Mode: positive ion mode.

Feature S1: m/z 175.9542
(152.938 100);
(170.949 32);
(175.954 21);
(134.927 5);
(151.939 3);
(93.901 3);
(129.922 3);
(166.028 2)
Reads as inorganic or metal-containing ion. Estimated probability 0.80. RT = 840 s

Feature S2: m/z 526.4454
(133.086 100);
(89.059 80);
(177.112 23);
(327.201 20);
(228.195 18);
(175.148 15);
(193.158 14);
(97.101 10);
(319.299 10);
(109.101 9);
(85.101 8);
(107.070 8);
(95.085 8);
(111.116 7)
Tentative composition C31H60NO5+. The call may need more than this one scan. Estimated probability 0.62. RT = 660 s.
Annotated peaks: m/z 85.101 C6H13+; m/z 95.085 C7H11+; m/z 97.101 C7H13+; m/z 107.070 C4H11O3+; m/z 109.101 C8H13+; m/z 111.116 C8H15+; m/z 175.148 C13H19+; m/z 193.158 C13H21O+; m/z 228.195 C13H26NO2+; m/z 319.299 C22H39O+

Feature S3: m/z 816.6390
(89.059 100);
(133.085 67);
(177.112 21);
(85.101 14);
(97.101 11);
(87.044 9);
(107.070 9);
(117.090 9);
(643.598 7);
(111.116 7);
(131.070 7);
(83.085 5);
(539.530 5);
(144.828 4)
Likely formula C42H86O13 ([M+NH4]+, ion C42H90NO13+). Likely class: Organooxygen compounds. Estimated probability 0.90. RT = 693 s.
Annotated peaks: m/z 83.085 C6H11+; m/z 85.101 C6H13+; m/z 87.044 C4H7O2+; m/z 89.059 C4H9O2+; m/z 97.101 C7H13+; m/z 107.070 C4H11O3+; m/z 111.116 C8H15+; m/z 117.090 C6H13O2+; m/z 131.070 C6H11O3+; m/z 133.085 C6H13O3+; m/z 177.112 C8H17O4+
Chance of each structure for C42H86O13 [M+NH4]+: CCCCCCCCCCCCCCCCCCOCCOCCOCCOCCOCCOCCOCCOCCOCCOCCOCCOCCO: 49%; none of these: 51%

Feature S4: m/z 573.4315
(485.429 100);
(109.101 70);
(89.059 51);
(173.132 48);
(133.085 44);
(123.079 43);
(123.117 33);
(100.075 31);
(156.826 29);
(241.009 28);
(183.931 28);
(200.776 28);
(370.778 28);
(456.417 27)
Ion formula C30H62NaO8+; adduct and structure open. This ion alone may not settle the call. RT = 669 s

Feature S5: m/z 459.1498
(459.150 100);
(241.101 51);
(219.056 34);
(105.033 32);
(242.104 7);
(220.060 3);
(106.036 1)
Ranked ion formulas (unconfirmed): C21H23N4O8+ 0.42. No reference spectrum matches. RT = 558 s

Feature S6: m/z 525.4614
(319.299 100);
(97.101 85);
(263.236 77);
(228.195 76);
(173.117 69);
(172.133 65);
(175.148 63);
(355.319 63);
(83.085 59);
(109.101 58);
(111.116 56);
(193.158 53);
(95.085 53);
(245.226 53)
The ion at 263.236 would be the monomer if this is a proton-bound dimer. Low-mass fragments fit 173.117 C9H17O3+, 172.133 C9H18NO2+, 111.116 C8H15+, 109.101 C8H13+, 97.101 C7H13+, 95.085 C7H11+, 83.085 C6H11+. No formula scored well. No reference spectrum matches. RT = 642 s

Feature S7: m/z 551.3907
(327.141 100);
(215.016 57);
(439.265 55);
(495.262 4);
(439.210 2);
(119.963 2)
Likely formula C30H56O7 ([M+Na]+, ion C30H56NaO7+). Estimated probability 0.83. RT = 723 s.
Annotated peaks: m/z 215.016 C6H8NaO7+; m/z 327.141 C14H24NaO7+; m/z 439.265 C22H40NaO7+ (loss of C8H16)
Chance of each structure for C30H56O7 [M+Na]+: tris(2-ethylhexyl) 2-hydroxypropane-1,2,3-tricarboxylate, CCCCC(CC)COC(=O)CC(O)(CC(=O)OCC(CC)CCCC)C(=O)OCC(CC)CCCC: 10%; trioctan-3-yl 2-hydroxypropane-1,2,3-tricarboxylate, CCCCCC(CC)OC(=O)CC(O)(CC(=O)OC(CC)CCCCC)C(=O)OC(CC)CCCCC: 7%; CC(C)(C)CC(C)(C)OC(=O)CC(O)(CC(=O)OC(C)(C)CC(C)(C)C)C(=O)OC(C)(C)CC(C)(C)C: 6%; trioctan-4-yl 2-hydroxypropane-1,2,3-tricarboxylate, CCCCC(CCC)OC(=O)CC(O)(CC(=O)OC(CCC)CCCC)C(=O)OC(CCC)CCCC: 5%; trioctan-2-yl 2-hydroxypropane-1,2,3-tricarboxylate, CCCCCCC(C)OC(=O)CC(O)(CC(=O)OC(C)CCCCCC)C(=O)OC(C)CCCCCC: 4%; none of these: 68%

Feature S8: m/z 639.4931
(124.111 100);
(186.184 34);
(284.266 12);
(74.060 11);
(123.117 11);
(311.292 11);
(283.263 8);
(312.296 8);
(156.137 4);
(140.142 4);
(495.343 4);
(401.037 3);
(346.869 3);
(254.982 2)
Low-mass fragments fit 124.111 C8H14N+, 123.117 C9H15+, 74.060 C3H8NO+. Ranked ion formulas (unconfirmed): C36H67N2O7+ 0.45. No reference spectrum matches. RT = 780 s

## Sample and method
Source given for the study: environmental samples
Mass spectrometer: LTQ Orbitrap Elite
Run details: material: sea spray aerosol on filter
Title: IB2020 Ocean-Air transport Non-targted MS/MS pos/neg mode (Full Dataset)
